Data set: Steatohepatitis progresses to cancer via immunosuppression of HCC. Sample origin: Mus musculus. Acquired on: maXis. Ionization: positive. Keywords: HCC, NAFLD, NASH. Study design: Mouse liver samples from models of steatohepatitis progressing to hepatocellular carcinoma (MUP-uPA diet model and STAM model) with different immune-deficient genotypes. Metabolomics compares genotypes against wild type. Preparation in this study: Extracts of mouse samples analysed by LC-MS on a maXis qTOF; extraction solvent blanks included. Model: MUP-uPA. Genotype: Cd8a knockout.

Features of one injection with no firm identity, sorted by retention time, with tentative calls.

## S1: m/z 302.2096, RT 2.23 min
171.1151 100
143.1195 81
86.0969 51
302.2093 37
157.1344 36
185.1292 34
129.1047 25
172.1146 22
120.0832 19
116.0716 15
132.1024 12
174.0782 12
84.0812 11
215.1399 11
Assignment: Ion C14H28N3O4+, likely [M+H]+ of C14H27N3O4; structure open. This scan alone may not settle the call. Estimated probability 0.93.
Candidates for C14H27N3O4 [M+H]+, with the chance of each: Ala-Leu-Val, CC(C)CC(NC(=O)C(C)N)C(=O)NC(C(=O)O)C(C)C, p=16%; Ala-Ile-Val, CCC(C)C(NC(=O)C(C)N)C(=O)NC(C(=O)O)C(C)C, p=8%; Ala-Val-Leu, CC(C)CC(NC(=O)C(NC(=O)C(C)N)C(C)C)C(=O)O, p=3%; not listed, p=73%

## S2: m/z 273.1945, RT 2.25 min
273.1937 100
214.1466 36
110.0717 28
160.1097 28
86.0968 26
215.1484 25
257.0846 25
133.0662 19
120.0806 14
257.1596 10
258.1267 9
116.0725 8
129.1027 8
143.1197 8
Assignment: Ion C12H25N4O3+, likely [M+H]+ of C12H24N4O3; structure open. This scan alone may not settle the call. Estimated probability 0.90.
Candidates for C12H24N4O3 [M+H]+, with the chance of each: CCC(C)C(NC(=O)CCCCNC(=N)N)C(=O)O (in silico), p=10%; CC(C)CC(NC(=O)CCCCNC(=N)N)C(=O)O (in silico), p=6%; not listed, p=84%

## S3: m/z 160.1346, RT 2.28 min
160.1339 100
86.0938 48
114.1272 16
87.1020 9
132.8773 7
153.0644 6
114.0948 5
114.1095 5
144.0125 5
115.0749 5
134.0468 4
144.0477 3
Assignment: Composition C8H18NO2+; not identified further. This scan alone may not settle the call.

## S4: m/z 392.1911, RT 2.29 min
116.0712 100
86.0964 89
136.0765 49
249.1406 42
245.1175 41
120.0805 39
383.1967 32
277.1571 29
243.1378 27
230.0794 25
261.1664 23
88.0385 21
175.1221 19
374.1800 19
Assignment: Tentative formulas, best first: C17H30NO9+ 0.65. Precursor loses H2O to 374.1800. By mass alone: 116.0712 C5H10NO2+, 88.0385 C3H6NO2+, 86.0964 C5H12N+. Commonly read as 86.0964 (leucine or isoleucine immonium), though other structures fit.

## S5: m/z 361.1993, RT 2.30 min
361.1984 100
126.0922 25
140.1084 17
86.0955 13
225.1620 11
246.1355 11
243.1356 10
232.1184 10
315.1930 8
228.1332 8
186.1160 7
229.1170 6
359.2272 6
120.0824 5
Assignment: Best ion formula, uncertain: C16H29N2O7+. This scan alone may not settle the call. Estimated probability 0.68.

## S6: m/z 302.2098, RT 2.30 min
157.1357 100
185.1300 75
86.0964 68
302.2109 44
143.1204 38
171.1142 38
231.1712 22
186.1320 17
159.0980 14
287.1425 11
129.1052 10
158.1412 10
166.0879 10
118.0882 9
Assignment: Ion C14H28N3O4+, likely [M+H]+ of C14H27N3O4; structure open. Estimated probability 0.90.
Candidates for C14H27N3O4 [M+H]+, with the chance of each: Ala-Ile-Val, CCC(C)C(NC(=O)C(C)N)C(=O)NC(C(=O)O)C(C)C, p=6%; Ala-Leu-Val, CC(C)CC(NC(=O)C(C)N)C(=O)NC(C(=O)O)C(C)C, p=4%; not listed, p=90%

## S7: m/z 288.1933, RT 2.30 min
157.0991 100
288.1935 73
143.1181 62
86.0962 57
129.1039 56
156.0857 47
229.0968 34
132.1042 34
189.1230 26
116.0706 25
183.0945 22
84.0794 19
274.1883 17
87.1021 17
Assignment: Ion C13H26N3O4+, likely [M+H]+ of C13H25N3O4; structure open. This scan alone may not settle the call. Estimated probability 0.92.

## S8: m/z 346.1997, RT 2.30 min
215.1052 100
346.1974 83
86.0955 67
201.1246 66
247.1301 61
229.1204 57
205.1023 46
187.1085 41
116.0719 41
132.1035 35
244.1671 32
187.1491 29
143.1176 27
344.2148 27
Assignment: Best ion formula, uncertain: C15H28N3O6+. Estimated probability 0.58.
Candidates for C15H27N3O6 [M+H]+, with the chance of each: Val-Asp-Ile, CCC(C)C(NC(=O)C(CC(=O)O)NC(=O)C(N)C(C)C)C(=O)O, p=10%; Val-Asp-Leu, CC(C)CC(NC(=O)C(CC(=O)O)NC(=O)C(N)C(C)C)C(=O)O, p=9%; Leu-Asp-Val, CC(C)CC(N)C(=O)NC(CC(=O)O)C(=O)NC(C(=O)O)C(C)C, p=8%; not listed, p=73%
